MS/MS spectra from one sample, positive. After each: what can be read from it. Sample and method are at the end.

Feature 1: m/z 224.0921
196.061:999[C9H10NO4+ (loss of C2H4)] 102.128:758 224.092:511[precursor] 69.034:174[C4H5O+ (loss of C7H9NO3)] 88.113:141 93.070:135[C7H9+ (loss of C4H5NO4)] 165.055:128[C9H9O3+ (loss of C2H5NO)] 129.055:97[C6H9O3+ (loss of C5H5NO)] 177.109:97 58.066:90[C3H8N+ (loss of C8H6O4)]
Interpretation: Best ion formula, uncertain: C11H14NO4+. (p = 0.76). RT 1.9 min.

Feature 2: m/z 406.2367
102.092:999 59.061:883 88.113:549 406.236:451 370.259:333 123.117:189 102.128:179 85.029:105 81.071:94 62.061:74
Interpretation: Fragments with one fitting formula: 123.117 C9H15+, 102.128 C6H16N+, 88.113 C5H14N+, 85.029 C4H5O2+, 81.071 C6H9+, 62.061 C2H8NO+, 59.061 C2H7N2+. Formula: undetermined. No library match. RT 1.9 min.

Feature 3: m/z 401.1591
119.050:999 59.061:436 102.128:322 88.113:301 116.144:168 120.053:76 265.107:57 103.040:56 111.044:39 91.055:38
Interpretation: Ion C22H25O7+, likely [M+H]+ of C22H24O7; structure open. Much of the strong signal is not assigned to this ion. RT 1.9 min.

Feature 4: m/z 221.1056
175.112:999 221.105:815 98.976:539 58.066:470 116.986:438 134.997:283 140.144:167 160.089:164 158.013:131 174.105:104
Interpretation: Fragments with one fitting formula: 140.144 C9H18N+, 58.066 C3H8N+. Formula: undetermined. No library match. RT 1.9 min.

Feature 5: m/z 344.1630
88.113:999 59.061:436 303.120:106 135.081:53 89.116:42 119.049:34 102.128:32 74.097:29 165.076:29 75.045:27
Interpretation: Fragments with one fitting formula: 88.113 C5H14N+, 59.061 C2H7N2+. Tentative formulas, best first: C15H26N3O4S+ (86% of fragment height). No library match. RT 1.9 min.

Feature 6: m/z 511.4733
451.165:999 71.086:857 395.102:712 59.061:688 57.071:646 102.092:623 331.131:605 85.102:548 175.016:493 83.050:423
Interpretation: Best ion formula, uncertain: C32H63O4+. Much of the strong signal is not assigned to this ion. RT 1.9 min.

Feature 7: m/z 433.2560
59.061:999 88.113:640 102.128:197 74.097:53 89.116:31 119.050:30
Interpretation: Fragments with one fitting formula: 102.128 C6H16N+, 88.113 C5H14N+, 74.097 C4H12N+, 59.061 C2H7N2+. Tentative formulas, best first: C20H37N2O8+ (85% of fragment height). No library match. RT 1.9 min.

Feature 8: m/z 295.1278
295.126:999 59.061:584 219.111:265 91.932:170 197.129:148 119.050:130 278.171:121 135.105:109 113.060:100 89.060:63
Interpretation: Fragments with one fitting formula: 89.060 C4H9O2+, 59.061 C2H7N2+. Tentative formulas, best first: C14H19N2O5+ (77% of fragment height). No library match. RT 1.9 min.

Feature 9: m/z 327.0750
295.048:999[C13H12ClN2O4+ (loss of CH4O)] 88.113:897 249.043:894[C12H10ClN2O2+ (loss of C2H6O3)] 194.037:658[C10H9ClNO+ (loss of C4H7NO4)] 59.061:646[C2H7N2+] 75.045:431[C3H7O2+] 119.049:355[C8H7O+] 287.145:274 74.097:269[C4H12N+] 103.039:192[C4H7O3+]
Interpretation: Ion C14H16ClN2O5+, likely [M+H]+ of C14H15ClN2O5; structure open. This scan alone may not settle the call. (p = 0.85). RT 1.9 min.

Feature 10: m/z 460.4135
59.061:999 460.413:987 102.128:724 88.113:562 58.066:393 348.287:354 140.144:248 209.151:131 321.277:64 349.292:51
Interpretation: Fragments with one fitting formula: 140.144 C9H18N+, 102.128 C6H16N+, 88.113 C5H14N+, 59.061 C2H7N2+, 58.066 C3H8N+. Formula: undetermined. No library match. RT 1.9 min.

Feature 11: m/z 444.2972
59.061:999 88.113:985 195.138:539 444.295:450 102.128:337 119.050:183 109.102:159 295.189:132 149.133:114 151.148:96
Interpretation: Fragments with one fitting formula: 109.102 C8H13+, 102.128 C6H16N+, 88.113 C5H14N+, 59.061 C2H7N2+. Formula: undetermined. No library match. RT 1.9 min.

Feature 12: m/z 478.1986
88.113:999[C5H14N+] 59.061:810[C2H7N2+] 102.128:499[C6H16N+] 478.200:273[precursor] 297.124:180[C17H17N2O3+ (loss of C9H11NO3)] 460.188:116[C26H26N3O5+ (loss of H2O)] 450.203:91[C25H28N3O5+ (loss of CO)] 461.191:62 91.933:56 119.050:52[C8H7O+]
Interpretation: Best ion formula, uncertain: C26H28N3O6+. This scan alone may not settle the call. (p = 0.57). RT 1.9 min.

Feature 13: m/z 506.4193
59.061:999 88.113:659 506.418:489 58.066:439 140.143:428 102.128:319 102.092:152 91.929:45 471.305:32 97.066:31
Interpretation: Fragments with one fitting formula: 140.143 C9H18N+, 102.128 C6H16N+, 88.113 C5H14N+, 59.061 C2H7N2+, 58.066 C3H8N+. Formula: undetermined. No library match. RT 1.9 min.

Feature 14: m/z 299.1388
299.139:999[precursor] 271.144:165[C16H19N2O2+ (loss of CO)] 135.081:159[C9H11O+ (loss of C8H8N2O2)] 69.034:136[C4H5O+] 107.086:127[C8H11+ (loss of C9H8N2O3)] 225.102:111[C14H13N2O+ (loss of C3H6O2)] 212.130:88 85.029:66[C4H5O2+] 239.118:61[C15H15N2O+ (loss of C2H4O2)] 83.050:56[C5H7O+]
Interpretation: Best ion formula, uncertain: C17H19N2O3+. This scan alone may not settle the call. (p = 0.60). RT 1.9 min.

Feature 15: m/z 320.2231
320.222:999[precursor] 163.075:745[C10H11O2+ (loss of C9H19NO)] 220.133:564[C13H18NO2+ (loss of C6H12O)] 75.045:484[C3H7O2+] 59.061:482 119.049:390[C8H7O+] 102.092:186[C5H12NO+] 180.103:134[C10H14NO2+ (loss of C9H16O)] 289.032:92 183.042:78
Interpretation: Ion C19H30NO3+, likely [M+H]+ of C19H29NO3; structure open. (p = 0.74). RT 1.9 min.

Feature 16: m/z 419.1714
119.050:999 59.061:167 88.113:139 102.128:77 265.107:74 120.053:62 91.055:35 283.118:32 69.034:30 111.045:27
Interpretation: Tentative formulas, best first: C20H24FN4O5+ (100% of fragment height); C23H23N4O4+ (97% of fragment height). If right, neutral C20H23FN4O5, [M+H]+. If C20H24FN4O5+: peaks explained: 119.050 C8H7O+, 102.128 C6H16N+, 88.113 C5H14N+, 59.061 C2H7N2+. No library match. RT 1.9 min.

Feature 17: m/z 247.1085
215.082:999[C12H11N2O2+ (loss of CH4O)] 84.960:339 130.065:222[C9H8N+ (loss of C4H7NO3)] 155.061:166[C10H7N2+ (loss of C3H8O3)] 183.055:161[C11H7N2O+ (loss of C2H8O2)] 144.081:131[C10H10N+ (loss of C3H5NO3)] 188.071:121[C11H10NO2+ (loss of C2H5NO)] 216.085:120 124.087:97 88.076:69[C4H10NO+ (loss of C9H5NO2)]
Interpretation: Ion C13H15N2O3+, likely [M+H]+ of C13H14N2O3; structure open. (p = 0.73). RT 1.9 min.

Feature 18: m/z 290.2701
290.269:999[precursor] 228.232:490[C14H30NO+ (loss of C2H6O2)] 88.076:162[C4H10NO+] 102.092:96[C5H12NO+ (loss of C11H24O2)] 77.016:91 70.066:81[C4H8N+] 229.235:67 89.016:64 79.013:44 272.259:36[C16H34NO2+ (loss of H2O)]
Interpretation: Tentatively 2-[decyl-[2-(2-hydroxyethoxy)ethyl]amino]ethanol, CCCCCCCCCCN(CCO)CCOCCO or a related isomer (C16H35NO3, [M+H]+). Likely class: Organonitrogen compounds. (p = 0.64). RT 2.0 min.
Structure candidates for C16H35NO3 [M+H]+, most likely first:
  2-[decyl-[2-(2-hydroxyethoxy)ethyl]amino]ethanol, CCCCCCCCCCN(CCO)CCOCCO (0.64)
  other (0.36)

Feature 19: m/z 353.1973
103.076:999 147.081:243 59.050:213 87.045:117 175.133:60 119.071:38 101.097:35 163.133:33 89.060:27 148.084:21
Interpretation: Tentative formulas, best first: C20H25N4O2+ (94% of fragment height); C19H29O6+ (97% of fragment height). If right, neutral C20H24N4O2, [M+H]+. If C20H25N4O2+: peaks explained: 147.081 C10H11O+, 103.076 C5H11O2+, 87.045 C4H7O2+, 59.050 C3H7O+. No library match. RT 2.0 min.

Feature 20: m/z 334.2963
334.295:999[precursor] 272.259:396[C16H34NO2+ (loss of C2H6O2)] 147.081:332 228.232:141[C14H30NO+ (loss of C4H10O3)] 70.066:94[C4H8N+] 153.091:73[C9H13O2+ (loss of C9H27NO2)] 132.102:71[C6H14NO2+] 57.071:70[C4H9+] 59.061:70 273.263:67
Interpretation: Best ion formula, uncertain: C18H40NO4+. (p = 0.71). RT 2.0 min.
Structure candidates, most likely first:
  CCCCCCCCCC[N+](CCO)(CCO)CCOCCO as [M]+ (in silico) (0.12)
  2-[2-[decyl-[2-(2-hydroxyethoxy)ethyl]amino]ethoxy]ethanol, CCCCCCCCCCN(CCOCCO)CCOCCO as [M+H]+ (0.07)
  other (0.81)

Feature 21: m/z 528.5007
59.061:999 71.086:907[C5H11+] 88.113:692 57.071:606[C4H9+] 85.102:540[C6H13+] 129.055:385[C6H9O3+] 311.259:355 101.060:338[C5H9O2+] 111.044:331[C6H7O2+] 147.065:245[C6H11O4+]
Interpretation: Composition C32H66NO4+; not identified further. Likely class: Fatty Acyls. (p = 0.95). RT 2.0 min.

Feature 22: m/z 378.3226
88.113:999[C5H14N+] 59.061:346 378.322:135[precursor] 272.258:74[C16H34NO2+ (loss of C4H10O3)] 89.116:69 316.285:25 102.128:21 97.065:20
Interpretation: Tentatively CCCCCCCCCCN(CCOCCO)CCOCCOCCO or a related isomer (C20H43NO5, [M+H]+). Likely class: Organonitrogen compounds. This scan alone may not settle the call. (p = 0.59). RT 2.0 min.
Structure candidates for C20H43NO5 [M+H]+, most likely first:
  CCCCCCCCCCN(CCOCCO)CCOCCOCCO (0.59)
  other (0.41)

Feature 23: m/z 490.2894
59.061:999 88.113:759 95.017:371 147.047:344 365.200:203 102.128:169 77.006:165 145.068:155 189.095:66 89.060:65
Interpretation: Fragments with one fitting formula: 102.128 C6H16N+, 89.060 C4H9O2+, 88.113 C5H14N+, 59.061 C2H7N2+. Formula: undetermined. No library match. RT 2.0 min.

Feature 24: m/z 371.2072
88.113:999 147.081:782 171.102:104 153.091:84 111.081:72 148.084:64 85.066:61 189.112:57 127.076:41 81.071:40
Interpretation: Tentative formulas, best first: C20H27N4O3+ (97% of fragment height); C18H32N2O4P+ (97% of fragment height). If right, neutral C20H26N4O3, [M+H]+. If C20H27N4O3+: fragment formulas: 171.102 C9H15O3+, 153.091 C9H13O2+, 147.081 C10H11O+, 127.076 C7H11O2+, 111.081 C7H11O+, 88.113 C5H14N+, 85.066 C5H9O+. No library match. RT 2.0 min.

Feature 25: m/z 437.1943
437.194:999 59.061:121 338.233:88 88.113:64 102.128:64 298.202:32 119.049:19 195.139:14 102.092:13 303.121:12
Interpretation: Fragments with one fitting formula: 102.128 C6H16N+, 88.113 C5H14N+, 59.061 C2H7N2+. Formula: undetermined. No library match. RT 2.0 min.

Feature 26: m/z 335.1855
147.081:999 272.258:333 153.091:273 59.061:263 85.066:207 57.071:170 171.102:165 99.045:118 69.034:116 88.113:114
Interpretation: Fragments with one fitting formula: 88.113 C5H14N+, 59.061 C2H7N2+, 57.071 C4H9+. Formula: undetermined. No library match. RT 2.0 min.

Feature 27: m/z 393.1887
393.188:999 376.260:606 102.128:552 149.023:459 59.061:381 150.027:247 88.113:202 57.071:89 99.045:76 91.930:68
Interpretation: Fragments with one fitting formula: 102.128 C6H16N+, 88.113 C5H14N+, 59.061 C2H7N2+, 57.071 C4H9+. Formula: undetermined. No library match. RT 2.0 min.

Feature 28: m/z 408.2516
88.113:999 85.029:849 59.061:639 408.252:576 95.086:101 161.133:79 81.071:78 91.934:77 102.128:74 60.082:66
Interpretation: Fragments with one fitting formula: 161.133 C12H17+, 102.128 C6H16N+, 95.086 C7H11+, 88.113 C5H14N+, 85.029 C4H5O2+, 81.071 C6H9+, 60.082 C3H10N+, 59.061 C2H7N2+. Possible markers: 85.029 (the acylcarnitine marker). Formula: undetermined. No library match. RT 2.0 min.

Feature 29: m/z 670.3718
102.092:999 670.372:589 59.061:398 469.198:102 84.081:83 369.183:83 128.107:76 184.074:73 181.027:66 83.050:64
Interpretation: Fragments with one fitting formula: 84.081 C5H10N+, 59.061 C2H7N2+. Formula: undetermined. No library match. RT 2.0 min.

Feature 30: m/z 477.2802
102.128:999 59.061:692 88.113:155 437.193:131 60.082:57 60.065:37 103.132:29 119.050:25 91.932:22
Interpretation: Fragments with one fitting formula: 102.128 C6H16N+, 88.113 C5H14N+, 60.082 C3H10N+, 59.061 C2H7N2+. Tentative formulas, best first: C22H41N2O9+ (76% of fragment height). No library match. RT 2.0 min.

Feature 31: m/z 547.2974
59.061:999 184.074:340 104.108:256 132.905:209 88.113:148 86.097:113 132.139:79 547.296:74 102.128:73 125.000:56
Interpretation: Fragments with one fitting formula: 132.139 C7H18NO+, 104.108 C5H14NO+, 102.128 C6H16N+, 88.113 C5H14N+, 86.097 C5H12N+, 59.061 C2H7N2+. Possible markers: 104.108 (choline). Tentative formulas, best first: C27H44N2NaO8+ (82% of fragment height). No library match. RT 2.0 min.

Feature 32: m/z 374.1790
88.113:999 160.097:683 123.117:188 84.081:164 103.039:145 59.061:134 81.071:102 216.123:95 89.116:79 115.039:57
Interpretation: Fragments with one fitting formula: 123.117 C9H15+, 103.039 C4H7O3+, 88.113 C5H14N+, 84.081 C5H10N+, 81.071 C6H9+, 59.061 C2H7N2+. Possible markers: 84.081 (lysine or pipecolate immonium). Tentative formulas, best first: C17H28NO8+ (87% of fragment height). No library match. RT 2.0 min.

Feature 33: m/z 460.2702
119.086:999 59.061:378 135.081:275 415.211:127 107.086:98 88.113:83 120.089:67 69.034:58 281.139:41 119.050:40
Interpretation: Fragments with one fitting formula: 119.086 C9H11+, 107.086 C8H11+, 88.113 C5H14N+, 59.061 C2H7N2+. Formula: undetermined. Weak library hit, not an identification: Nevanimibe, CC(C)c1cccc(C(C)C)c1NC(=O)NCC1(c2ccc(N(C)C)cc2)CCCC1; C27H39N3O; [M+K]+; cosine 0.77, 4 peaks. RT 2.1 min.

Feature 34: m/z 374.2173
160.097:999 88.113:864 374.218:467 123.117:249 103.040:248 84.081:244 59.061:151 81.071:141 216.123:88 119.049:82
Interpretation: Tentative formulas, best first: C18H32NO7+ (83% of fragment height). If C18H32NO7+: peaks explained: 216.123 C10H18NO4+, 160.097 C7H14NO3+, 123.117 C9H15+, 119.049 C8H7O+, 103.040 C4H7O3+, 81.071 C6H9+. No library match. RT 2.1 min.

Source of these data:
Sample origin: Homo sapiens
Instrument: Q-Exactive
Preparation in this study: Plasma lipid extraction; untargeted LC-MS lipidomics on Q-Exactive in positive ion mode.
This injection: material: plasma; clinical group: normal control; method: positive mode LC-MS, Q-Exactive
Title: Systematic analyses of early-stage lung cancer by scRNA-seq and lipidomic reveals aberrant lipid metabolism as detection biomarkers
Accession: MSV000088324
